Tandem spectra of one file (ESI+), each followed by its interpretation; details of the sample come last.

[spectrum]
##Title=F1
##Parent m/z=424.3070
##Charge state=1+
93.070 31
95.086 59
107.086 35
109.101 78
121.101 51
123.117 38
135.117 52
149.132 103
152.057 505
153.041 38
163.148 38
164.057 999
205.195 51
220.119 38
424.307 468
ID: Ion formula probably C25H38N5O+. Eluted at 5.2 min.
Structure candidates for C25H37N5O [M+H]+, most likely first: C=C1CCCC2C1(C)CCC(C)C2(C)CCC1(C)CCn2cnc3ncnc(c32)N1O (17%); C=C1CCC2C(C)(C)CCCC2(C)C1CCC(C)=CCn1c(=O)[nH]c2ncnc(N)c21 (in silico) (6%); none of these (77%)
Fragment ions: 95.086 = C7H11+; 109.101 = C8H13+; 121.101 = C9H13+; 135.117 = C10H15+; 149.132 = C11H17+; 152.057 = C5H6N5O+; 164.057 = C6H6N5O+; 205.195 = C15H25+; 424.307 = C25H38N5O+ (precursor)

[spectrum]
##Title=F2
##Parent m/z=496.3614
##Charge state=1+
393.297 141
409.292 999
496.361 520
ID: Ion formula probably C26H51NNaO6+. This scan alone may not settle the call. Eluted at 5.3 min.
Fragment ions: 393.297 = C22H42NaO4+; 409.292 = C22H42NaO5+; 496.361 = C26H51NNaO6+ (precursor)

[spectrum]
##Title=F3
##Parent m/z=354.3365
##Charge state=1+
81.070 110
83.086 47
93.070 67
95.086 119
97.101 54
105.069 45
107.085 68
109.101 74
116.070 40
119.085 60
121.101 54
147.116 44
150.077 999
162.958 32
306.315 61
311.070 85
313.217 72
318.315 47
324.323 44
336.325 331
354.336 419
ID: Ion formula probably C22H44NO2+. Eluted at 5.3 min.

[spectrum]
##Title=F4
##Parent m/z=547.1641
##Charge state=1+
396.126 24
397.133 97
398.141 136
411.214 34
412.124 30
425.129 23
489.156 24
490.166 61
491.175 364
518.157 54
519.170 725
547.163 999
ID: Neutral losses: CO to 519.170. Formula candidates: C21H32NaO15+, score 0.18. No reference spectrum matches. Eluted at 5.3 min.

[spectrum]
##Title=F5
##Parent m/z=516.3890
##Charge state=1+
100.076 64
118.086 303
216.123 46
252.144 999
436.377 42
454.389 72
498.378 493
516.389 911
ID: Tentatively LDGCC 18:1, CCCCCCCCC=CCCCCCCCC(=O)OCC(O)COC(OCC[N+](C)(C)C)C(=O)[O-] or a related isomer (C28H53NO7, [M+H]+). Eluted at 5.3 min.
Structure candidates for C28H53NO7 [M+H]+, most likely first: LDGCC 18:1, CCCCCCCCC=CCCCCCCCC(=O)OCC(O)COC(OCC[N+](C)(C)C)C(=O)[O-] (28%); none of these (72%)
Fragment ions: 100.076 = C5H10NO+; 118.086 = C5H12NO2+; 216.123 = C10H18NO4+; 252.144 = C10H22NO6+; 436.377 = C27H50NO3+; 454.389 = C27H52NO4+; 498.378 = C28H52NO6+; 516.389 = C28H54NO7+ (precursor)

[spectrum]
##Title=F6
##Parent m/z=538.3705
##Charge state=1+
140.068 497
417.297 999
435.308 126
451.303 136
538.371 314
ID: Ion formula probably C28H53NNaO7+. This scan alone may not settle the call. Eluted at 5.3 min.
Fragment ions: 140.068 = C5H11NNaO2+; 417.297 = C24H42NaO4+; 451.303 = C24H44NaO6+; 538.371 = C28H53NNaO7+ (precursor)

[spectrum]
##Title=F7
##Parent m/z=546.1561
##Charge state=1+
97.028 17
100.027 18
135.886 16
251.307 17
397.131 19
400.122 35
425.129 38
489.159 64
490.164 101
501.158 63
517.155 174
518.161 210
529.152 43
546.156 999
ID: Neutral losses: CO to 518.161. Fragments with one fitting formula: 97.028 C5H5O2+. Formula: undetermined. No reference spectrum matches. Eluted at 5.5 min.

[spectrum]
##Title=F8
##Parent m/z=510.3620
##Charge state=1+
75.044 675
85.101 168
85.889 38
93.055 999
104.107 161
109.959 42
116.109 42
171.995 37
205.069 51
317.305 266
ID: Ion formula probably C25H52NO9+. Eluted at 5.7 min.
Structure candidates for C25H48O9 [M+NH4]+, most likely first: Kribelloside D, CC(C)CCCCCCCCCCCCCOCC(O)COC1OC(C(=O)O)C(O)C(O)C1O (12%); CCCCCCCCCCCCCCCCOCC(O)COC1OC(C(=O)O)C(O)C(O)C1O (in silico) (3%); none of these (85%)
Fragment ions: 75.044 = C3H7O2+; 85.101 = C6H13+; 93.055 = C3H9O3+; 317.305 = C19H41O3+

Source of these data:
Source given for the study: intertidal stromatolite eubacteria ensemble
Mass spectrometer: Q Exactive
Preparation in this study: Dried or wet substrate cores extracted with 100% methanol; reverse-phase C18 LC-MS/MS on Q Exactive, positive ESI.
Sample metadata: extract: methanol (100%); core depth: bottom; time: day 2; setting: Lower of pool; method: C18 reverse phase, positive ESI, Q Exactive; material: stromatolite substrate core
Project: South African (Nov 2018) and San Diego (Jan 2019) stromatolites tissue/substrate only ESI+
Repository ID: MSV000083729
